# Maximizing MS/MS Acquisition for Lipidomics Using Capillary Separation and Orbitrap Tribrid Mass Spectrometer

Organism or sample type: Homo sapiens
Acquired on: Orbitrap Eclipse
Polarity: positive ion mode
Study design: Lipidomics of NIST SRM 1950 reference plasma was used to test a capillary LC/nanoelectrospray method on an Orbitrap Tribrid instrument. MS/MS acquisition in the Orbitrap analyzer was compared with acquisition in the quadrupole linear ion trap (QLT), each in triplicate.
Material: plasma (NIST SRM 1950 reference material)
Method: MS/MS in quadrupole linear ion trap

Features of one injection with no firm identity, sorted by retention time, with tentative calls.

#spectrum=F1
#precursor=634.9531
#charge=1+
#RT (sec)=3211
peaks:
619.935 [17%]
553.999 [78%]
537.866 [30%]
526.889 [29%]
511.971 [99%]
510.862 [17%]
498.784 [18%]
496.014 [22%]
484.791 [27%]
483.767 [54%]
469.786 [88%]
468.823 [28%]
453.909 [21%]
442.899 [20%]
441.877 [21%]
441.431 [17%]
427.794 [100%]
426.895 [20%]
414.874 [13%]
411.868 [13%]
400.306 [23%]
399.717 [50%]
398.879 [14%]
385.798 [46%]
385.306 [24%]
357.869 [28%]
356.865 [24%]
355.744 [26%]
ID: Likely inorganic or metal-containing ion.

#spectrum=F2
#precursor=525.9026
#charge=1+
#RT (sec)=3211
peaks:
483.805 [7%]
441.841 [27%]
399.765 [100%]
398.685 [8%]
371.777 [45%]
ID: Likely inorganic or metal-containing ion.

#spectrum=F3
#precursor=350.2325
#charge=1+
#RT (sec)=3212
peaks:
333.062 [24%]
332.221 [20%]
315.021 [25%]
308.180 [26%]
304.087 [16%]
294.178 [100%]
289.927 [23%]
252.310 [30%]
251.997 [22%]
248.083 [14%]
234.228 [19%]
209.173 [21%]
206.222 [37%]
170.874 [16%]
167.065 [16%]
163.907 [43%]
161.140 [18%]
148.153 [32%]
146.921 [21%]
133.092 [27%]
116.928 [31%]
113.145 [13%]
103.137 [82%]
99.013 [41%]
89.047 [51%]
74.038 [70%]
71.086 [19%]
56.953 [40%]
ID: Losses from the precursor: H2O to 332.221. Assigned ions: 332.221 C20H30NO3+, 71.086 C5H11+. Ion formula probably C20H32NO4+. Much of the strong signal is not assigned to this ion.

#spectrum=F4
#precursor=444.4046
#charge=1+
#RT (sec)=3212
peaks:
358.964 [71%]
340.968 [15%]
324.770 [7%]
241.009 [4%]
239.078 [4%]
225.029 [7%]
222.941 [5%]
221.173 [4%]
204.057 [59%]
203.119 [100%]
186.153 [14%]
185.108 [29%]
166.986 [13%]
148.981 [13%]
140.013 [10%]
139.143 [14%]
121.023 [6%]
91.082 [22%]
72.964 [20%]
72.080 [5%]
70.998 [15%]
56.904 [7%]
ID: Ion formula probably C26H54NO4+. Much of the strong signal is not assigned to this ion.

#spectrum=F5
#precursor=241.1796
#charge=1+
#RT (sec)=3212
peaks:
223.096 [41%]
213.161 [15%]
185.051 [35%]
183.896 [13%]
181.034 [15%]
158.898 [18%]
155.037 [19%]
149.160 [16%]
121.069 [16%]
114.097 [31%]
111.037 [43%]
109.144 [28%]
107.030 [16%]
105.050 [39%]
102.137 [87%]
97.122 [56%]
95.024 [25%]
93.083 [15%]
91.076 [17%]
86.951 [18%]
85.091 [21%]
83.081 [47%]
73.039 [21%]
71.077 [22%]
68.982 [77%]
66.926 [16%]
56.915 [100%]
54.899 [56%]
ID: No confident formula. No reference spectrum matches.

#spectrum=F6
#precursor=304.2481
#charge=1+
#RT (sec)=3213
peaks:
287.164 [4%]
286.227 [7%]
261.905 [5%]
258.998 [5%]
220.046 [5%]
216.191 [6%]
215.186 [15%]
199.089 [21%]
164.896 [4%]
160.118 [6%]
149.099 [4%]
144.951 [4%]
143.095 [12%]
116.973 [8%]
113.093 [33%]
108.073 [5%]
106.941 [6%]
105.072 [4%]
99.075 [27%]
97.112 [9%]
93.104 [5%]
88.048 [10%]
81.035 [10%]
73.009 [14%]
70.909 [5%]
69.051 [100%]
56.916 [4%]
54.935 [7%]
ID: Ion formula probably C16H34NO4+. A better scan would help confirm this. Much of the strong signal is not assigned to this ion.

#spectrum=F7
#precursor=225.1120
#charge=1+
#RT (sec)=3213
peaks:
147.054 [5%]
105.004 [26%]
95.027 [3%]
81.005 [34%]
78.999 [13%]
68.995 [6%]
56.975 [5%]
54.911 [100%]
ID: Ion formula C12H17O4+; adduct and structure open. A better scan would help confirm this. Much of the strong signal is not assigned to this ion.

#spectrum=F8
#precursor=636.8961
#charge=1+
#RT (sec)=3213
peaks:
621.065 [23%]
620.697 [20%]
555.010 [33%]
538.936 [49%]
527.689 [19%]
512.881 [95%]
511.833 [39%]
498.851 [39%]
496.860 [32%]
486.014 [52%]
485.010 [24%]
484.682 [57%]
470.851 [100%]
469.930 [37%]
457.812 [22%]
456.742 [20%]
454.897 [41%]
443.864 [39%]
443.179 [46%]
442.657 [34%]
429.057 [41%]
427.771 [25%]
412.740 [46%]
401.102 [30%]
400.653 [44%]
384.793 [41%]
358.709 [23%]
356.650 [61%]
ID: Likely inorganic or metal-containing ion.

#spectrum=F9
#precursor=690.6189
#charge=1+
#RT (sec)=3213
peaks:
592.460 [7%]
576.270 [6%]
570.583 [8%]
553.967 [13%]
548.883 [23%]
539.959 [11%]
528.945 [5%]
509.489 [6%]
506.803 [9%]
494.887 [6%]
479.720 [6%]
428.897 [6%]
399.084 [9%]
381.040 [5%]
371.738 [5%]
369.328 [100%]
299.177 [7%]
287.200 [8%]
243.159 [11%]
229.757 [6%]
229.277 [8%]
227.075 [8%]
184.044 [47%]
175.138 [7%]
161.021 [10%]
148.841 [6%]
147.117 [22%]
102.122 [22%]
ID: Main product ions: 287.200 C19H27O2+, 147.117 C11H15+. Ion formula probably C47H80NO2+. Much of the strong signal is not assigned to this ion.

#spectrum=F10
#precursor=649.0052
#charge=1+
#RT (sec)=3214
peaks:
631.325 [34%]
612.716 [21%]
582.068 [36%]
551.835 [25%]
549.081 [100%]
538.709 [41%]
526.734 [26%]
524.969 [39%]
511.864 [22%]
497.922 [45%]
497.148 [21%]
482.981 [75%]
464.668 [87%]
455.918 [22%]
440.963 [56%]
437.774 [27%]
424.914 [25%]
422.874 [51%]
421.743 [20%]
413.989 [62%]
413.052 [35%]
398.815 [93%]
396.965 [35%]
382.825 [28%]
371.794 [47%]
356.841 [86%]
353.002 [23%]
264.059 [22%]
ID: Likely inorganic or metal-containing ion.

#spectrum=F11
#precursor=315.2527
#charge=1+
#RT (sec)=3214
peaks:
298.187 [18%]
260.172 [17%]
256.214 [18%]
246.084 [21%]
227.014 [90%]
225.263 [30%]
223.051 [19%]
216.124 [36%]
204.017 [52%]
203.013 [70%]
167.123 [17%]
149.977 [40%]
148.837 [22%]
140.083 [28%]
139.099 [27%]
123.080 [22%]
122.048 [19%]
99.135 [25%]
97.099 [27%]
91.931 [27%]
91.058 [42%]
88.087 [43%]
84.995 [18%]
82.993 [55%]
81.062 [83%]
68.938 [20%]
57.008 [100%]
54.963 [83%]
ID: No confident formula. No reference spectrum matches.

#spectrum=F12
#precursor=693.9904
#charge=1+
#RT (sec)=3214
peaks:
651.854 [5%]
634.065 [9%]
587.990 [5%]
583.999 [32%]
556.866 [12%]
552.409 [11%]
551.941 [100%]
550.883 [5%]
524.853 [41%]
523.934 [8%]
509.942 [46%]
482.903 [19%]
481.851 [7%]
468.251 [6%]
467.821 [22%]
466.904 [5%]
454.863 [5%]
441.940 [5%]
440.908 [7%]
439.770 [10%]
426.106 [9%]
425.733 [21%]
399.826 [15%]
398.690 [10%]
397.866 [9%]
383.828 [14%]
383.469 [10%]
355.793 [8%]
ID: Likely inorganic or metal-containing ion.

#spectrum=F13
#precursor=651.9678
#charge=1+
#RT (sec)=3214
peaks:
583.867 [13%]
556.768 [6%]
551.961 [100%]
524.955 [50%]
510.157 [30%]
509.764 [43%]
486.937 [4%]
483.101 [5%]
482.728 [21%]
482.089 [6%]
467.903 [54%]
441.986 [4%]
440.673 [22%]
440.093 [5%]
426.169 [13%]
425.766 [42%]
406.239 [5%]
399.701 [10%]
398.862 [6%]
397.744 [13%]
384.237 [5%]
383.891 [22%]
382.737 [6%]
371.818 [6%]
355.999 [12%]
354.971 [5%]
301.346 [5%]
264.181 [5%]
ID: Likely inorganic or metal-containing ion.

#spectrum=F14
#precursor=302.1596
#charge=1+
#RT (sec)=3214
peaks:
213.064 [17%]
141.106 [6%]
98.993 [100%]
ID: Ion formula C14H24NO6+; adduct and structure open. A better scan would help confirm this. Much of the strong signal is not assigned to this ion.

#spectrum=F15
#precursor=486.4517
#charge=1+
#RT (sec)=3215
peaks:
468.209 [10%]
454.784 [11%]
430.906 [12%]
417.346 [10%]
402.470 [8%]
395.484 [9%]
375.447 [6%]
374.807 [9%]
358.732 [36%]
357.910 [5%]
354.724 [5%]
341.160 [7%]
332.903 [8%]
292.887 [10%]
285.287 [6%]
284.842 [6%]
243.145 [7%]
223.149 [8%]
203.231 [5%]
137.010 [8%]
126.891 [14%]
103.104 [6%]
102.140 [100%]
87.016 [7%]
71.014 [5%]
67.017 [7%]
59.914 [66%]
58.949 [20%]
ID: Ion formula probably C29H60NO4+. Much of the strong signal is not assigned to this ion.

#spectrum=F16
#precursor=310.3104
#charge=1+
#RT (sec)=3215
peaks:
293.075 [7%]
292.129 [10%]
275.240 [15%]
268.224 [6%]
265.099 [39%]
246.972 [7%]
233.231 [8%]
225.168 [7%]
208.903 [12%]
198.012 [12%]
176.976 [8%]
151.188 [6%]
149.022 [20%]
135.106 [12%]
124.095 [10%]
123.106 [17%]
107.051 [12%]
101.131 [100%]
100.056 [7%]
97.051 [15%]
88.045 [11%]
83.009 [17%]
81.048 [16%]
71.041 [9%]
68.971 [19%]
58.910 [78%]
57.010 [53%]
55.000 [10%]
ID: Ion formula probably C20H40NO+. Much of the strong signal is not assigned to this ion.

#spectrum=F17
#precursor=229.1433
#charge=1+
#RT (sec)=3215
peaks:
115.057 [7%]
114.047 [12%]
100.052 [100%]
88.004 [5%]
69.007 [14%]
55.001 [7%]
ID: Ion formula probably C12H21O4+. Another ion of the same compound would help confirm this.

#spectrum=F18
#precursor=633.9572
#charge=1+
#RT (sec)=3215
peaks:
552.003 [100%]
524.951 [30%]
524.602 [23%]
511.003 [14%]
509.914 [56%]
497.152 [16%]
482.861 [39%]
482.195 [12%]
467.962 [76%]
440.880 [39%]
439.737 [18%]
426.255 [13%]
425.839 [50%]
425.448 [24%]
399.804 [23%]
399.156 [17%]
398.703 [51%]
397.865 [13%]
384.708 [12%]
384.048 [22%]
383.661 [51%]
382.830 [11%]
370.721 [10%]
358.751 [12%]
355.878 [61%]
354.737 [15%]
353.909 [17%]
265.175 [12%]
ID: Likely inorganic or metal-containing ion.

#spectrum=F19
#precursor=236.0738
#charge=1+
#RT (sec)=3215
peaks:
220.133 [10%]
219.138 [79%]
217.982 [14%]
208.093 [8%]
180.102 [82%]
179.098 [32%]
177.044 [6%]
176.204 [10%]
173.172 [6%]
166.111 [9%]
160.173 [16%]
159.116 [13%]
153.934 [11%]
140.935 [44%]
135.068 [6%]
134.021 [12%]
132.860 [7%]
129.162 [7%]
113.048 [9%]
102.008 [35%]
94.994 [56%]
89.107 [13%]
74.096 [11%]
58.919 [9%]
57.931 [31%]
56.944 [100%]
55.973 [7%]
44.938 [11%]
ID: Ion formula probably C12H14NO2S+. A better scan would help confirm this.
